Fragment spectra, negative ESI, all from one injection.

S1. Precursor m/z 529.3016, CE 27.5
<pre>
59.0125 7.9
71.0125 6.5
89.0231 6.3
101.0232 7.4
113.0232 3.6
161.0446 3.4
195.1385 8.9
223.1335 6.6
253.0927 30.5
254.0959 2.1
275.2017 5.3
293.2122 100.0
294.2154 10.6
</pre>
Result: A weak lead: MGMG 18:3;O, C27H46O10, [M-H]-.
Assigned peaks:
  293.2122 = C18H29O3-
  275.2017 = C18H27O2-
  253.0927 = C9H17O8-
  223.1335 = C13H19O3-
  195.1385 = C12H19O2-

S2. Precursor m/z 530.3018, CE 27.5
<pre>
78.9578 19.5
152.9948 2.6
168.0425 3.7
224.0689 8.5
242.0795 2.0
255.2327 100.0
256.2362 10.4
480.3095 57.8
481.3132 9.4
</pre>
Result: Likely the lipid LPC 16:0 (C24H50NO7P, [M+Cl]-).
Assigned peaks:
  255.2327 = C16H31O2-

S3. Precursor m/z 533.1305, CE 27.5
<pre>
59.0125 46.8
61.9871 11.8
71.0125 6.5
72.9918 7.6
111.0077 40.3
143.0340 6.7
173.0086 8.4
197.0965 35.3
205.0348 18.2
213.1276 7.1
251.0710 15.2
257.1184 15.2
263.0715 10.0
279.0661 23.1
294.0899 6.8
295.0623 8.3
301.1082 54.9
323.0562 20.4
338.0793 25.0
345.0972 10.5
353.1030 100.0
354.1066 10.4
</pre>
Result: Formula candidates: C26H21N4O9- (93% of fragment height). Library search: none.

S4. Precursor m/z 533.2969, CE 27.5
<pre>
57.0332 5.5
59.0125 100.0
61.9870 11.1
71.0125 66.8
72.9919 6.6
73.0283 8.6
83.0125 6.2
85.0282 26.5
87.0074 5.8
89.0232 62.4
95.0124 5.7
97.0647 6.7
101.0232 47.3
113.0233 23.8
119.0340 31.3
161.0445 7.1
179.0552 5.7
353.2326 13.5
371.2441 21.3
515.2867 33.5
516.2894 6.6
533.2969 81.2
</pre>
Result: Neutral losses: H2O to 515.2867, C6H10O5 to 371.2441. Formula candidates: C27H41N4O7- (90% of fragment height). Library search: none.

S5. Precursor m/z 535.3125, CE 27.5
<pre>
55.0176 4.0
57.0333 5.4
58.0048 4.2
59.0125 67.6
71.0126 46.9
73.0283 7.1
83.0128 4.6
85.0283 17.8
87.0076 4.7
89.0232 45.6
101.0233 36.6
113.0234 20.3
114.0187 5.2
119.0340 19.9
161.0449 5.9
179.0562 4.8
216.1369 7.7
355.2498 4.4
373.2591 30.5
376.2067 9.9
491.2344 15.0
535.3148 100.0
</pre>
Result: Formula candidates: C27H43N4O7- (91% of fragment height). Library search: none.

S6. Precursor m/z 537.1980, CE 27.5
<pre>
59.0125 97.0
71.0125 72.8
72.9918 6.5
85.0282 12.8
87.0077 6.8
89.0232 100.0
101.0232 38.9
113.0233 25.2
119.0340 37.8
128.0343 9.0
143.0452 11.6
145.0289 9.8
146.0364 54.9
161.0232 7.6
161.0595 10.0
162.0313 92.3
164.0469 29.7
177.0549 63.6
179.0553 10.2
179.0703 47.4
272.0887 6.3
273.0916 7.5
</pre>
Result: Formula candidates: C27H29N4O8- (94% of fragment height). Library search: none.

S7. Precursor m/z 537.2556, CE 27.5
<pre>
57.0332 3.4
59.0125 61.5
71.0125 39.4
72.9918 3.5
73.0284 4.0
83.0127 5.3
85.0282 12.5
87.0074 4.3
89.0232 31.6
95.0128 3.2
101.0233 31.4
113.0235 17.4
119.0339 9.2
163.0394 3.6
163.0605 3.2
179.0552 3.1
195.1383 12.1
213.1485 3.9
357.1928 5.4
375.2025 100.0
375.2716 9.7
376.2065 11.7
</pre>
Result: Formula candidates: C25H37N4O9- (89% of fragment height). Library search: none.

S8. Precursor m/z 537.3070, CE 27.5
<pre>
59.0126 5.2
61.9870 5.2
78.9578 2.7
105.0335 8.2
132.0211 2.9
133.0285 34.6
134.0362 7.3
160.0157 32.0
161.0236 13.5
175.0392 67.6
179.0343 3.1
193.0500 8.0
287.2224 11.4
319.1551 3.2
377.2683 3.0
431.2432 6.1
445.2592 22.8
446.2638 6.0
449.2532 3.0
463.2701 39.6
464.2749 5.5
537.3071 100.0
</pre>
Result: Ion formula C29H45O9-; adduct and structure open.

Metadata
Study organism: Polygonatum cyrtonema
Mass spectrometer: Q Exactive
Data set: Reference metabolome of Polygonatum cyrtonema, several tissues, redundant spectra removed
